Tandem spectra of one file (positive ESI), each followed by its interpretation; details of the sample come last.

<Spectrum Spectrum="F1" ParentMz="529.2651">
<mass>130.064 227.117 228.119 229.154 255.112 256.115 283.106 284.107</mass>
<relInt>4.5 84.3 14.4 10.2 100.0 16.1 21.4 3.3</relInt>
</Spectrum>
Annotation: Best ion formula, uncertain: C27H37N4O7+. Another ion of the same compound would help confirm this. (p = 0.67). tR 6.5 min.
Peak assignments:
- 283.106 C16H15N2O3+
- 255.112 C15H15N2O2+
- 229.154 C11H21N2O3+
- 227.117 C14H15N2O+
- 130.064 C9H8N+

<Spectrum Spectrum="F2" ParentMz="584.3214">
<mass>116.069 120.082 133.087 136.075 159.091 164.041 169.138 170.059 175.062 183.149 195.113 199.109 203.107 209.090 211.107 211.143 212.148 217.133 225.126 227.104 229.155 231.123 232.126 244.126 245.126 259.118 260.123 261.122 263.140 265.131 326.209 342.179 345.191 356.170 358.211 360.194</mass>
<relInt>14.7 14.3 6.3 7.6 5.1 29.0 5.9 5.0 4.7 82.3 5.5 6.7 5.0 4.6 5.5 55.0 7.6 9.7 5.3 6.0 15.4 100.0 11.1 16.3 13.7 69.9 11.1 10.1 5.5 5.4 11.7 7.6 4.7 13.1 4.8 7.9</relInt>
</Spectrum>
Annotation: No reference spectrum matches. Formula: undetermined. By mass alone: 159.091 C10H11N2+, 136.075 C8H10NO+. tR 6.5 min.

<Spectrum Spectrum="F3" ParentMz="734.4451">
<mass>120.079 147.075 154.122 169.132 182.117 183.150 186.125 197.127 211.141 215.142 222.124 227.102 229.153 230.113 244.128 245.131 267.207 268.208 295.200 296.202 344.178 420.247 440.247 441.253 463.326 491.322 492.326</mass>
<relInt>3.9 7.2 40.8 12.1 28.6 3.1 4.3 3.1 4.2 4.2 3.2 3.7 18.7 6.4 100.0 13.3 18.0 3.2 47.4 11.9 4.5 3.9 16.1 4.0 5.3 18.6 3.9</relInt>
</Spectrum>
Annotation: Likely formula C36H59N7O9 ([M+H]+, ion C36H60N7O9+). (p = 0.76). tR 6.6 min.
Peak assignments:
- 440.247 C20H34N5O6+
- 295.200 C16H27N2O3+
- 244.128 C10H18N3O4+
- 230.113 C9H16N3O4+
- 229.153 C11H21N2O3+
- 215.142 C15H19O+
- 182.117 C10H16NO2+
- 169.132 C9H17N2O+
- 154.122 C9H16NO+
- 147.075 C5H11N2O3+

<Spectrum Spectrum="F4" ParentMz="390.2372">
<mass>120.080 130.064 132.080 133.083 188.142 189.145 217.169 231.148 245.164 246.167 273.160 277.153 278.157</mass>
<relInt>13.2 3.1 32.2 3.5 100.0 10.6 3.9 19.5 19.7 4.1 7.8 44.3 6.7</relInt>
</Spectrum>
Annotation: Best ion formula, uncertain: C21H32N3O4+. (p = 0.78). tR 6.6 min.
Peak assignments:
- 277.153 C15H21N2O3+
- 245.164 C15H21N2O+
- 231.148 C14H19N2O+
- 188.142 C13H18N+
- 132.080 C9H10N+
- 120.080 C8H10N+

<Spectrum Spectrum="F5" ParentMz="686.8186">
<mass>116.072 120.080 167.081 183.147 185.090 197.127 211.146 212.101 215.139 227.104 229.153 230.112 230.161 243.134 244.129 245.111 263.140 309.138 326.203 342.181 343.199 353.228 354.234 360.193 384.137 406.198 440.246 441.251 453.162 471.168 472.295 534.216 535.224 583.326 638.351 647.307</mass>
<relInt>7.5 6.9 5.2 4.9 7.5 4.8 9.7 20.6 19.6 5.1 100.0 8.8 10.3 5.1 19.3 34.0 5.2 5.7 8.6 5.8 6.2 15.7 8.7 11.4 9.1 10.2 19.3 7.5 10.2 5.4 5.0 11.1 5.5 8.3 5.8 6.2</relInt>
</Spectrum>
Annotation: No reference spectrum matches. Formula: undetermined. By mass alone: 167.081 C8H11N2O2+, 120.080 C8H10N+. tR 6.5 min.

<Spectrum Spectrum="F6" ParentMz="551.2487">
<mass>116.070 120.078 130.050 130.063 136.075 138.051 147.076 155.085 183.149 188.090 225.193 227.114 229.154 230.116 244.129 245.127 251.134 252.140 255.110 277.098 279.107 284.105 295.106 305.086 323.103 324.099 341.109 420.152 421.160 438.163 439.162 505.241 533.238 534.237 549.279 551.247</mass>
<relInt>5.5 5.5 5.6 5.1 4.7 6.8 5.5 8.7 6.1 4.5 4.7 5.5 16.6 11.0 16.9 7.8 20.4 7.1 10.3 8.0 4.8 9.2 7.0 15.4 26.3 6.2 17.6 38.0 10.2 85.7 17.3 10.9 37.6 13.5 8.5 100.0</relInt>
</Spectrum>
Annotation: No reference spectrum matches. Formula: undetermined. Mass differences fit H2O to 533.238. By mass alone: 155.085 C12H11+, 147.076 C5H11N2O3+, 136.075 C8H10NO+, 116.070 C5H10NO2+. tR 6.5 min.

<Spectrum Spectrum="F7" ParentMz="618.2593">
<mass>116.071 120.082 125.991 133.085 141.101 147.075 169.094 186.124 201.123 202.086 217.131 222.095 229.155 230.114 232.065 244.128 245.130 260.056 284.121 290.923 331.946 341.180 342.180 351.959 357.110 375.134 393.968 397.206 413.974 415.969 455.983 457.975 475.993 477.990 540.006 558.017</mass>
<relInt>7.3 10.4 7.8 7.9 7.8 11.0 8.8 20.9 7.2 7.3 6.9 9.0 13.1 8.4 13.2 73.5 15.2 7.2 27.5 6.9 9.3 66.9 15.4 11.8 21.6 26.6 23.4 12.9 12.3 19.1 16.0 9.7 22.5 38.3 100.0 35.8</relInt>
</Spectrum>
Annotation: Best ion formula, uncertain: C24H44NO17+. The call may need more than this one scan. Some main peaks are unassigned, so the spectrum may be mixed. tR 6.6 min.

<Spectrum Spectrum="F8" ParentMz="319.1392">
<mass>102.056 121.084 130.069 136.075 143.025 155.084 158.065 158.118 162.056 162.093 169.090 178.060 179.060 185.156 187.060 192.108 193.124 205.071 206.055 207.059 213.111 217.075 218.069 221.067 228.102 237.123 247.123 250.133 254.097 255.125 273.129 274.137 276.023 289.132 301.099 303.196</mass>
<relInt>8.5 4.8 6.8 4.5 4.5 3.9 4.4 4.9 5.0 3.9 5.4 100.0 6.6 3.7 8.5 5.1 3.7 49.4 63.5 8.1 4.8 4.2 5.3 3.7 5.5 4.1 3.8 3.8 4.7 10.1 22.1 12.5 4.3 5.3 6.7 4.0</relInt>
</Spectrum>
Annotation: Likely formula C15H18N4O4 ([M+H]+, ion C15H19N4O4+). Class: Carboxylic acids and derivatives. A better scan would help confirm this. (p = 0.92). tR 6.3 min.
Peak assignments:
- 237.123 C12H17N2O3+ (C3H2N2O lost)
- 213.111 C11H17O4+
- 206.055 C9H8N3O3+
- 205.071 C9H9N4O2+
- 187.060 C9H7N4O+
- 179.060 C12H7N2+
- 178.060 C8H8N3O2+
- 136.075 C8H10NO+

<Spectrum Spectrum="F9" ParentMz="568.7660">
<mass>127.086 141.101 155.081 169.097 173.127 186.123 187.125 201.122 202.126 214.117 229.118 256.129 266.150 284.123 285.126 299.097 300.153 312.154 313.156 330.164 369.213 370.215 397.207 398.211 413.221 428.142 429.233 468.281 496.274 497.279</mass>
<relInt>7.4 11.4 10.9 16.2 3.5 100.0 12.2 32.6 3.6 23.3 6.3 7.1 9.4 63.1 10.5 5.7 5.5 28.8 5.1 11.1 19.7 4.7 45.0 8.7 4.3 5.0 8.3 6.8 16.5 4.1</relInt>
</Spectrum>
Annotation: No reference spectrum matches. Formula: undetermined. By mass alone: 169.097 C8H13N2O2+, 155.081 C7H11N2O2+, 127.086 C6H11N2O+. tR 6.6 min.

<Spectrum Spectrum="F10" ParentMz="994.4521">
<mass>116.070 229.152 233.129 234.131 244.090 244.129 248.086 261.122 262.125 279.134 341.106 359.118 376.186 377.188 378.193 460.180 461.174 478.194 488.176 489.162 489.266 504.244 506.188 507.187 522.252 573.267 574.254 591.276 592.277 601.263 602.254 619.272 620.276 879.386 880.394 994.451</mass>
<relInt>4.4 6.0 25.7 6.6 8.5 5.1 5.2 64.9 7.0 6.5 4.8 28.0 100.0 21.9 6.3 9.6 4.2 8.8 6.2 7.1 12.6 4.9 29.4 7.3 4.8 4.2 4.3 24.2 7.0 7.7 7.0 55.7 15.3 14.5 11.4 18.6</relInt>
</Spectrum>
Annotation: Best ion formula, uncertain: C47H64N9O15+. (p = 0.61). tR 6.7 min.
Peak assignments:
- 994.451 C47H64N9O15+ precursor
- 261.122 C14H17N2O3+
- 248.086 C8H14N3O6+
- 244.129 C11H14N7+
- 116.070 C5H10NO2+

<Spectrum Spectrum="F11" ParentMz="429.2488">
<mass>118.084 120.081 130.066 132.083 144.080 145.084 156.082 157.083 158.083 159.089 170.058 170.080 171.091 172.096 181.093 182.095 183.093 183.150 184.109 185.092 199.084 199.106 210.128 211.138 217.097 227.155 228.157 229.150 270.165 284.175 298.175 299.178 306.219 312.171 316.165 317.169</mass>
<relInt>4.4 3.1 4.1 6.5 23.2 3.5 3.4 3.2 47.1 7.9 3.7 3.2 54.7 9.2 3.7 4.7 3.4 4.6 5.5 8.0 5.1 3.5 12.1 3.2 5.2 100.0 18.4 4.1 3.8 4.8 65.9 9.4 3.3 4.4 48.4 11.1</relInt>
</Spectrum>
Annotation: Likely formula C23H32N4O4 ([M+H]+, ion C23H33N4O4+). (p = 0.80). tR 6.5 min.
Peak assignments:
- 316.165 C17H22N3O3+
- 298.175 C14H24N3O4+
- 284.175 C17H22N3O+
- 217.097 C12H13N2O2+
- 210.128 C15H16N+
- 185.092 C8H13N2O3+
- 171.091 C11H11N2+
- 158.083 C10H10N2+•
- 144.080 C10H10N+
- 130.066 C9H8N+

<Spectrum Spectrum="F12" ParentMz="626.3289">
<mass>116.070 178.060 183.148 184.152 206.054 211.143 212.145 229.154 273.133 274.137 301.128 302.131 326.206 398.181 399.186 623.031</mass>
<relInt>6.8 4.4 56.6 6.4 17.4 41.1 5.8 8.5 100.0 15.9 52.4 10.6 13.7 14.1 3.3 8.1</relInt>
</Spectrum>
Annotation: Likely formula C31H43N7O7 ([M+H]+, ion C31H44N7O7+). (p = 0.85). tR 6.5 min.
Peak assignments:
- 398.181 C20H24N5O4+
- 326.206 C16H28N3O4+
- 273.133 C14H17N4O2+
- 229.154 C11H21N2O3+
- 211.143 C11H19N2O2+
- 206.054 C7H6N6O2+•
- 183.148 C10H19N2O+
- 178.060 C8H8N3O2+
- 116.070 C5H10NO2+

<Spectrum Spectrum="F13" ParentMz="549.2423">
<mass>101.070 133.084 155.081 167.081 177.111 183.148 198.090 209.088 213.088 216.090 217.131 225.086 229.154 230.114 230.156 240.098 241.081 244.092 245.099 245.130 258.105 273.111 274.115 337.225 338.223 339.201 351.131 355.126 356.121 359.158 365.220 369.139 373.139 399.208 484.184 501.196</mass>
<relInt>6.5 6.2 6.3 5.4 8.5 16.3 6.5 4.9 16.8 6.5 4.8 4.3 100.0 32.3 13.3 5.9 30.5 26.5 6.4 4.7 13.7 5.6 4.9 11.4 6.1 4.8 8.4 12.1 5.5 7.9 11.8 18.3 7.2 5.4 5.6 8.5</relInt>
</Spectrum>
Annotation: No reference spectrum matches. Formula: undetermined. By mass alone: 167.081 C8H11N2O2+, 155.081 C7H11N2O2+. tR 6.7 min.

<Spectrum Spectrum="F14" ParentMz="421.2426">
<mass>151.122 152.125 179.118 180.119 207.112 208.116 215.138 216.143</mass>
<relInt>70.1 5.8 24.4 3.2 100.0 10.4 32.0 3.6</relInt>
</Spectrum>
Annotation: Likely formula C21H32N4O5 ([M+H]+, ion C21H33N4O5+). (p = 0.84). tR 6.3 min.
Peak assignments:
- 215.138 C10H19N2O3+
- 207.112 C11H15N2O2+
- 179.118 C10H15N2O+
- 151.122 C9H15N2+

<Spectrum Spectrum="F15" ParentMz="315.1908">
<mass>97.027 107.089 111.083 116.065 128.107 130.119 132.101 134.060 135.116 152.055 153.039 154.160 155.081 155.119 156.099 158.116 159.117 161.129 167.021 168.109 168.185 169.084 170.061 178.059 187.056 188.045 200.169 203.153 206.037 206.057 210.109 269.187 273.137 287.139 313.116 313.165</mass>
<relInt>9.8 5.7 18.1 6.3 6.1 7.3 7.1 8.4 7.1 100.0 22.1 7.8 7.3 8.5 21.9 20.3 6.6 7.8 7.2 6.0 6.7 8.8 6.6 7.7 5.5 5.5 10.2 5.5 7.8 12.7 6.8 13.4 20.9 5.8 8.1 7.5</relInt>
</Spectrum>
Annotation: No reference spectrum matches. Formula: undetermined. By mass alone: 155.081 C7H11N2O2+, 135.116 C10H15+. tR 6.8 min.

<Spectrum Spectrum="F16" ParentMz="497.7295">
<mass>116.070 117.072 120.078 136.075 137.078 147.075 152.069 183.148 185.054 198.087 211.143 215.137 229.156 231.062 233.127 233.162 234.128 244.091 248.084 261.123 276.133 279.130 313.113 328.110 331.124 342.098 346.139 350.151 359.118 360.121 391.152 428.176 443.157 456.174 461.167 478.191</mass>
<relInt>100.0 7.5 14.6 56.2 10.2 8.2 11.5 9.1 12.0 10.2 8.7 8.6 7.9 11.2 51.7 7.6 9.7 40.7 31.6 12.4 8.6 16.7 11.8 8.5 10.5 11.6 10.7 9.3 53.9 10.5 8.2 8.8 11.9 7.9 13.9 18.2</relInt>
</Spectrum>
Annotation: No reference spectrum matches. Formula: undetermined. By mass alone: 136.075 C8H10NO+, 116.070 C5H10NO2+. Possible markers: 136.075 (tyrosine immonium). tR 6.7 min.

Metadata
Sample origin: Cutibacterium acnes
Instrument: maXis
Study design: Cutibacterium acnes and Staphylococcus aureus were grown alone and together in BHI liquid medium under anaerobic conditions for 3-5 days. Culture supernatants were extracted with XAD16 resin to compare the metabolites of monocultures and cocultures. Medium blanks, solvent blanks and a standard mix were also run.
Strain: KPA171202
Treatment: monoculture
Method: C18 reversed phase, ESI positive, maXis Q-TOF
Setting: anaerobic culture
Material: culture supernatant XAD16 extract
Medium: BHI liquid medium
Data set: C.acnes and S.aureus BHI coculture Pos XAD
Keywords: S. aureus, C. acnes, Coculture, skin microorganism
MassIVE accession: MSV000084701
